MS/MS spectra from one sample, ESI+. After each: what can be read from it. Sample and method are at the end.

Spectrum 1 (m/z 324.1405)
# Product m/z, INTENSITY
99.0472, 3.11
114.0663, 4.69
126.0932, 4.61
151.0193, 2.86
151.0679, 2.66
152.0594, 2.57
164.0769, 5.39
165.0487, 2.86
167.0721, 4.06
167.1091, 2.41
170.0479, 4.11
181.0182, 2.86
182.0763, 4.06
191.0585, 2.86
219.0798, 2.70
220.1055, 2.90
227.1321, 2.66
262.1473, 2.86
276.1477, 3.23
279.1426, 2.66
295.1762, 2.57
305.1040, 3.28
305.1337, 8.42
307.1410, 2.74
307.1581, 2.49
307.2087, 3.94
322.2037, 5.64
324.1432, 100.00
Best ion formula, uncertain: C14H23NNaO6+. This ion alone may not settle the call. RT = 2.8 min

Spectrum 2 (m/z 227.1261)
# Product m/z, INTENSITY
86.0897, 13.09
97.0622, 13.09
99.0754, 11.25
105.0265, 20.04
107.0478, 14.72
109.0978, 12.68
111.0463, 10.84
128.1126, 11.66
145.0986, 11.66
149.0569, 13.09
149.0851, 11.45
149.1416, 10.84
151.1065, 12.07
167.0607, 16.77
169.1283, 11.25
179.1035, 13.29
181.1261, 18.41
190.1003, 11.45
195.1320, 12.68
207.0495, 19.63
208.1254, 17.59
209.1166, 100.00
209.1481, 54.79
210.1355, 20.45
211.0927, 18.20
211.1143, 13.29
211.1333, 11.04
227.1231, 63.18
Precursor loses H2O to 209.1166. Small ions: 151.1065 C5H15N2O3+. No confident formula. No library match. RT = 2.8 min

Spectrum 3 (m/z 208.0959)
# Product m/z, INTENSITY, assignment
91.0347, 0.66, 
93.1027, 0.66, 
103.0555, 0.61, 
105.0709, 14.06, C8H9+
106.0631, 0.66, 
122.0946, 0.67, 
125.1005, 1.29, 
130.0670, 0.60, 
135.1152, 0.93, 
145.0660, 0.77, 
147.1234, 0.58, 
148.0754, 20.89, C9H10NO+
149.0784, 3.08, 
151.0732, 0.94, 
152.0771, 0.59, 
163.1178, 0.84, 
169.0416, 0.67, 
171.0475, 0.59, 
173.0996, 0.99, 
174.1002, 0.63, 
177.0056, 0.66, 
177.0651, 0.67, 
190.0162, 0.64, 
190.0854, 15.95, C11H12NO2+
190.1189, 1.45, 
191.0928, 2.15, 
205.0342, 0.59, 
208.0955, 100.00, C11H14NO3+ precursor
C11H14NO3+; most likely C11H13NO3 as [M+H]+. No structure assigned. Confidence 0.83. RT = 2.9 min.
Ranked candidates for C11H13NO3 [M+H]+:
- 0.22 methyl 2-oxo-2-(2-phenylethylamino)acetate, COC(=O)C(=O)NCCc1ccccc1
- 0.14 3-oxo-3-(2-phenylethylamino)propanoic acid, O=C(O)CC(=O)NCCc1ccccc1 (in silico)
- 0.64 not listed

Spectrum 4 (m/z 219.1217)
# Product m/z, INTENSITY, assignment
91.0461, 2.35, 
109.0750, 7.24, 
109.1012, 14.36, C8H13+
110.1025, 3.11, 
119.0846, 6.07, C9H11+
135.1223, 3.01, 
152.0621, 2.54, 
155.0641, 3.72, 
155.1070, 16.66, C9H15O2+
156.0669, 3.25, 
156.0965, 3.81, 
172.1224, 2.21, 
173.1175, 100.00, C9H17O3+
174.0712, 3.39, 
174.0975, 6.73, 
174.1149, 2.64, 
175.0547, 2.82, 
182.1608, 2.78, 
183.1031, 6.26, C10H15O3+
189.0922, 7.53, 
200.1294, 3.25, 
201.1107, 17.65, C10H17O4+
202.1143, 2.82, 
215.0276, 2.73, 
217.1043, 4.38, 
C10H19O5+; most likely C10H18O5 as [M+H]+. No structure assigned. A better scan would help confirm this. Confidence 0.92. RT = 2.9 min.
Ranked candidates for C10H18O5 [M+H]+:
- 0.26 2-Hydroxydecanedioic acid, O=C(O)CCCCCCCC(O)C(=O)O
- 0.74 not listed

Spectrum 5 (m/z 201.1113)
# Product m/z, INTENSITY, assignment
99.0457, 7.07, C5H7O2+
103.0349, 4.88, 
106.0791, 5.78, 
109.1004, 21.46, C8H13+
110.1100, 15.43, 
112.1083, 6.94, 
119.0786, 6.30, 
137.0897, 6.81, 
140.1046, 6.81, 
142.1455, 9.12, 
143.0875, 8.61, 
146.9602, 9.64, 
155.1022, 12.60, 
156.1354, 5.01, 
157.0648, 5.27, 
159.1248, 9.25, 
164.1166, 5.40, 
173.1175, 100.00, C9H17O3+
174.1067, 8.10, 
174.1338, 5.91, 
182.0533, 5.65, 
183.0976, 10.67, 
184.1339, 18.13, 
185.1090, 15.30, 
185.1420, 6.17, 
201.1091, 22.36, 
Best ion formula, uncertain: C10H17O4+. Confidence 0.85. RT = 2.9 min.
Ranked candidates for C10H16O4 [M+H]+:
- 0.06 Camphoric acid, CC1(C(=O)O)CCC(C(=O)O)C1(C)C
- 0.05 1,2-dimethylcyclohexane-1,4-dicarboxylic acid, CC1CC(C(=O)O)CCC1(C)C(=O)O
- 0.89 not listed

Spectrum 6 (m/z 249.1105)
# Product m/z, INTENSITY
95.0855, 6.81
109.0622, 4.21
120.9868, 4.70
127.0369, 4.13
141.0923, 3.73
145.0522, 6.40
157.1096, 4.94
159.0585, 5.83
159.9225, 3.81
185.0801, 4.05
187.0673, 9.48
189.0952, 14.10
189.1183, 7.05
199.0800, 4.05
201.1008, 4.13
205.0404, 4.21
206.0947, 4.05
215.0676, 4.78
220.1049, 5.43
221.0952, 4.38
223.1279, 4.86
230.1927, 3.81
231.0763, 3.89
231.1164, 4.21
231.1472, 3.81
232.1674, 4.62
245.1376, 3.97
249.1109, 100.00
Best ion formula, uncertain: C14H17O4+. A better scan would help confirm this. RT = 2.9 min

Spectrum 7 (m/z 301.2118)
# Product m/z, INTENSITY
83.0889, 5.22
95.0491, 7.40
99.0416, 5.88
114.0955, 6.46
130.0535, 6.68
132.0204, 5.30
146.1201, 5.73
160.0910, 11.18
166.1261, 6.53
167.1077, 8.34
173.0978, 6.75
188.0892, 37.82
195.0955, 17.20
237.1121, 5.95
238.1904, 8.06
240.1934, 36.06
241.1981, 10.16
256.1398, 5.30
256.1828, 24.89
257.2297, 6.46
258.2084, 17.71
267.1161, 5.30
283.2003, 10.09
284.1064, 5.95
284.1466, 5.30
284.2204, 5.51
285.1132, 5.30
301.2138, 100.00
Precursor loses H2O to 283.2003, HNCO to 258.2084. No confident formula. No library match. RT = 2.9 min

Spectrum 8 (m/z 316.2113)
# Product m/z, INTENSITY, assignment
88.0835, 3.16, 
105.0388, 10.13, 
118.0910, 5.62, 
149.0144, 6.84, 
149.0595, 100.00, C9H9O2+
150.0145, 3.35, 
150.0582, 15.58, 
166.1682, 3.21, 
168.0513, 3.39, 
172.1199, 4.23, 
184.1273, 3.39, 
185.1143, 3.81, 
227.0723, 4.09, 
242.1610, 3.39, 
252.1753, 3.63, 
252.2031, 6.04, 
256.1806, 4.42, 
270.2039, 30.49, C15H28NO3+
271.1987, 9.90, 
277.0834, 4.60, 
282.2060, 5.58, 
284.1229, 5.39, 
293.1248, 3.81, 
299.1444, 5.30, 
300.0901, 3.25, 
300.2194, 4.70, 
301.1520, 3.95, 
314.1943, 21.67, 
Best ion formula, uncertain: C16H30NO5+. A better scan would help confirm this. Confidence 0.75. RT = 3.0 min

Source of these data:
Source: Homo sapiens
Instrument: maXis
This injection: extract: 80% methanol; method: reverse phase C18, positive ESI, maXis II; clinical group: deceased; treatment: decomposition of donor body outdoors; material: skin swab
Project: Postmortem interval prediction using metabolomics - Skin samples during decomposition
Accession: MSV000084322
